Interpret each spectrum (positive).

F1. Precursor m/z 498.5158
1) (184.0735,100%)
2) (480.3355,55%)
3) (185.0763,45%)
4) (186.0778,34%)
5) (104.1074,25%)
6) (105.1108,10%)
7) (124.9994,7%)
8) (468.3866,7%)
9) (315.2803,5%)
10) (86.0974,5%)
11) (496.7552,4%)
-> By mass alone: 104.1074 C5H14NO+, 86.0974 C5H12N+. Possible markers: 104.1074 (choline). Retention 1.7 min.

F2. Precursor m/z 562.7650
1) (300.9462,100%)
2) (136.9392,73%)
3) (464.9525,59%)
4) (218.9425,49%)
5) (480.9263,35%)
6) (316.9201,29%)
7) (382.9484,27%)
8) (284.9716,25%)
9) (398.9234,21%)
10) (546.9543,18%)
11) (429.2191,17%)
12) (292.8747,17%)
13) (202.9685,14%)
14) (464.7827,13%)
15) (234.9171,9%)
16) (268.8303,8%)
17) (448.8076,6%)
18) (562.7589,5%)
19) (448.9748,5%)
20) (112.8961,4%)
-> Likely inorganic or metal-containing ion. Retention 0.4 min.

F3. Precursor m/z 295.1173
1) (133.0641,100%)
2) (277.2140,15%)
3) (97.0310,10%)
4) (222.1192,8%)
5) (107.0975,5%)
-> Best ion formula, uncertain: C15H19O6+. This spectrum alone may not be enough to confirm it. Retention 0.6 min.
Assigned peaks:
- 133.0641 C9H9O+
Structure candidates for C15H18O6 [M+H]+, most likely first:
- COc1cc(O)c2c(c1)C1CC(O)C(O)CC1(C)OC2=O (18%)
- other (82%)

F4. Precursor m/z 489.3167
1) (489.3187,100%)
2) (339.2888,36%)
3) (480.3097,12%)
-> Best ion formula, uncertain: C24H50KO7+. This ion alone may not settle the call. Retention 1.7 min.
Assigned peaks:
- 339.2888 C21H39O3+
- 489.3187 C24H50KO7+ (precursor)

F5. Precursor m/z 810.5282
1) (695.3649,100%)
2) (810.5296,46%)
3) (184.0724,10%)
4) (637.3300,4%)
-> Best ion formula, uncertain: C44H77NO10P+. Much of the strong signal is not assigned to this ion. Retention 3.4 min.

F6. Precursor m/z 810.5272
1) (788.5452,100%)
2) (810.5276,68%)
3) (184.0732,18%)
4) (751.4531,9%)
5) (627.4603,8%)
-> Best ion formula, uncertain: C42H78NNaO10P+. This ion alone may not settle the call. Much of the strong signal is not assigned to this ion. Retention 3.8 min.

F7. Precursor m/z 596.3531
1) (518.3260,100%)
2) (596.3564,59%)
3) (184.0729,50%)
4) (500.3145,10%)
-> Formula candidates: C33H51NNaO7+ (score 0.11, explains 100%). Retention 1.1 min.

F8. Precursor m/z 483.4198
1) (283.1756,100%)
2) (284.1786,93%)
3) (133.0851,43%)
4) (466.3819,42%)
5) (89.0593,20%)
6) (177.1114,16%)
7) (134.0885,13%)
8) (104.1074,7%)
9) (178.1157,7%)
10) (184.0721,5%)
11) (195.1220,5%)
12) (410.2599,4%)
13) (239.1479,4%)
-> By mass alone: 104.1074 C5H14NO+, 89.0593 C4H9O2+. Possible markers: 89.0593 (polyethylene glycol unit). Retention 2.1 min.

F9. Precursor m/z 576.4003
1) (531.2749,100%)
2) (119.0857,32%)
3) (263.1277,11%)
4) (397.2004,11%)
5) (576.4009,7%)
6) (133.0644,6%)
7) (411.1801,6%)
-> Best ion formula, uncertain: C30H59NO7P+. Much of the strong signal is not assigned to this ion. Retention 2.8 min.

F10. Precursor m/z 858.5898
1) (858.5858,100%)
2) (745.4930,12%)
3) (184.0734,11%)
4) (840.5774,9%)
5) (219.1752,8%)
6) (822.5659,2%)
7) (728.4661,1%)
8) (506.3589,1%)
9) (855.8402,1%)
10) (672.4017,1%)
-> Best ion formula, uncertain: C46H85NO11P+. Retention 4.3 min.
Assigned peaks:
- 184.0734 C5H15NO4P+
- 219.1752 C15H23O+
- 506.3589 C26H53NO6P+
- 728.4661 C39H69O10P+•
- 745.4930 C39H72NO10P+•
- 822.5659 C46H81NO9P+ (loss of 2 H2O)
- 840.5774 C46H83NO10P+ (loss of H2O)
- 858.5858 C46H85NO11P+ (precursor)

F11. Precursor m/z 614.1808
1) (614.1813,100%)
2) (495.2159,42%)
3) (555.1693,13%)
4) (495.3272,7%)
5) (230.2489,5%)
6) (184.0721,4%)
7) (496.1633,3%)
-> Formula candidates: C29H32N3O10S+ (score 0.16, explains 74%). Retention 1.0 min.

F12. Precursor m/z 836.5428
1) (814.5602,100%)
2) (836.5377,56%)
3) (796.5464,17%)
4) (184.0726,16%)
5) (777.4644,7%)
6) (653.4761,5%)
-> Best ion formula, uncertain: C44H80NNaO10P+. This ion alone may not settle the call. Much of the strong signal is not assigned to this ion. Retention 3.9 min.

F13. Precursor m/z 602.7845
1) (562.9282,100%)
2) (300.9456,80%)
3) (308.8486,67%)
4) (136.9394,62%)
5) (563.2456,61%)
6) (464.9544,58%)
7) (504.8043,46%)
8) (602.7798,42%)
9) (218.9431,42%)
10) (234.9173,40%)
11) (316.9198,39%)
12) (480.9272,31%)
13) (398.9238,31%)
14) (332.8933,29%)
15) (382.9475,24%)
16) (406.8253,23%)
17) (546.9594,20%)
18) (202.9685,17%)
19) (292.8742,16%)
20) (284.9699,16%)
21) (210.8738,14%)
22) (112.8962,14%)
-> Likely inorganic or metal-containing ion. Retention 0.4 min.

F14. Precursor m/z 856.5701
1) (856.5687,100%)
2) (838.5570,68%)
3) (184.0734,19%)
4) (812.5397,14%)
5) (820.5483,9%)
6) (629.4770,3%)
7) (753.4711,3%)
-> Mass differences fit H2O to 838.5570, 2 H2O to 820.5483. Retention 3.6 min.

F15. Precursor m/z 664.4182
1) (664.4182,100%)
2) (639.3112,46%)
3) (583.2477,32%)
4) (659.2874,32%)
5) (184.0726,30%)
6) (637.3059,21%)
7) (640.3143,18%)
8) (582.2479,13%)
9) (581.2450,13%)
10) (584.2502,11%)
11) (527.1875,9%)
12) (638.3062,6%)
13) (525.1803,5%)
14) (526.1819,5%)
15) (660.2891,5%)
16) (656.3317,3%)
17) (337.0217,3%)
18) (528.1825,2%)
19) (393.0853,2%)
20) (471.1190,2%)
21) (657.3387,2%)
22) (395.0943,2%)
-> Best ion formula, uncertain: C33H63NO10P+. This scan alone may not settle the call. Much of the strong signal is not assigned to this ion. Retention 2.7 min.

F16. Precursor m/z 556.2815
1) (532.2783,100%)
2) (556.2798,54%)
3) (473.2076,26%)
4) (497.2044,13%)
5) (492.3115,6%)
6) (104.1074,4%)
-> Formula candidates: C24H48NO9P2+ (score 0.12, explains 86%). Retention 1.1 min.

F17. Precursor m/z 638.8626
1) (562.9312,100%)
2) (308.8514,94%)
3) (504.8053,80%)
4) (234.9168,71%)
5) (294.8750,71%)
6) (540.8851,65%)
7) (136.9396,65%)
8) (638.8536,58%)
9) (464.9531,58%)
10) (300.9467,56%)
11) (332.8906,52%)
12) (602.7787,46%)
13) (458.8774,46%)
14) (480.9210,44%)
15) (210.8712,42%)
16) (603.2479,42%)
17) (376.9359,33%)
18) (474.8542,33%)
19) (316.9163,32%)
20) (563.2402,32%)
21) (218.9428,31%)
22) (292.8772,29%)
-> Likely inorganic or metal-containing ion. Retention 0.4 min.

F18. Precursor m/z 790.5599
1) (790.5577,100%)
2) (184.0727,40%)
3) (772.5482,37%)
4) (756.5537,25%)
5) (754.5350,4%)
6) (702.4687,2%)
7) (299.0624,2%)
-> Best ion formula, uncertain: C42H81NO10P+. Retention 4.4 min.
Assigned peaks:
- 184.0727 C5H15NO4P+
- 702.4687 C37H69NO9P+ (loss of C5H12O)
- 754.5350 C42H77NO8P+ (loss of 2 H2O)
- 772.5482 C42H79NO9P+ (loss of H2O)
- 790.5577 C42H81NO10P+ (precursor)

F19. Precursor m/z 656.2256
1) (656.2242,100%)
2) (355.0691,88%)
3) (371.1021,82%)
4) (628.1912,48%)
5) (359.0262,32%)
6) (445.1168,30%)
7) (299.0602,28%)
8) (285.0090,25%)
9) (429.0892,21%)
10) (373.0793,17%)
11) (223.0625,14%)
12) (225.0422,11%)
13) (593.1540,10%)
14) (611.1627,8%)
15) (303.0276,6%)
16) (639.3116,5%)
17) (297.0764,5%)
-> Likely siloxane background ion. Retention 4.0 min.

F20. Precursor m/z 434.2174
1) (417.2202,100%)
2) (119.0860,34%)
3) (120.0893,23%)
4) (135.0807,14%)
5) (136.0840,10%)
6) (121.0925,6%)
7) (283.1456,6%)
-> Best ion formula, uncertain: C23H32NO7+. Much of the strong signal is not assigned to this ion. Retention 0.6 min.

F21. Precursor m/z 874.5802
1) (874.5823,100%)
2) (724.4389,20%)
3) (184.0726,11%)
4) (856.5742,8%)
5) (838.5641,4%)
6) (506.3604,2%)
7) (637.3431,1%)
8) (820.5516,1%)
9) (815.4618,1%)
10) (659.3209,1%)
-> C46H85NO12P+; most likely C46H84NO12P as [M+H]+. No structure assigned. Retention 3.5 min.
Assigned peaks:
- 184.0726 C5H15NO4P+
- 506.3604 C26H53NO6P+
- 724.4389 C35H67NO12P+
- 820.5516 C46H79NO9P+ (loss of 3 H2O)
- 856.5742 C46H83NO11P+ (loss of H2O)
- 874.5823 C46H85NO12P+ (precursor)
Structure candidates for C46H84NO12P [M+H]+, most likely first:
- CCCCCCCCCCCCCCCCCC(=O)OCC(COP(=O)([O-])OCC[N+](C)(C)C)OC(=O)CCCC=CCC1C2CC(OO2)C1C=CC(CCCCC)OO (13%)
- CCC=CCC(O)C=CC1OC(O)CC(O)C1CC=CCCCC(=O)OC(COC(=O)CCCCCCCCCCCCCCCCC)COP(=O)([O-])OCC[N+](C)(C)C (9%)
- CCCCCCCCC=CCCCCCCCC(=O)OCC(COP(=O)([O-])OCC[N+](C)(C)C)OC(=O)CCCC=CCC1C(O)CC(O)OC1C=CC(O)CCCCC (8%)
- CCCCCCC=CCCCCCCCCCC(=O)OC(COC(=O)CCCCC(=O)CC1C(O)CC(O)C1C=CC(O)CCCCC)COP(=O)([O-])OCC[N+](C)(C)C (4%)
- CCCCCCCCC=CCCCCCCCC(=O)OC(COC(=O)CCCCC(=O)CC1C(O)CC(O)C1C=CC(O)CCCCC)COP(=O)([O-])OCC[N+](C)(C)C (4%)
- other (62%)

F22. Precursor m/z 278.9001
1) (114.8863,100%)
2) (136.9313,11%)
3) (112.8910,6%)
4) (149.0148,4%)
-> Likely inorganic or metal-containing ion. Retention 0.4 min.

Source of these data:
Organism or sample type: Mus musculus
Study design: Mouse dams were fed control, Mediterranean or Western high-fat diets, with or without bisphenol A, before and during pregnancy and lactation. Offspring were weaned onto control diet and their plasma was profiled by untargeted LC-MS at 10 months. The study asks whether prenatal diet affects metabolic programming.
Material: plasma
Treatment: maternal Western high-fat diet, no BPA
Time: 10 months
Project: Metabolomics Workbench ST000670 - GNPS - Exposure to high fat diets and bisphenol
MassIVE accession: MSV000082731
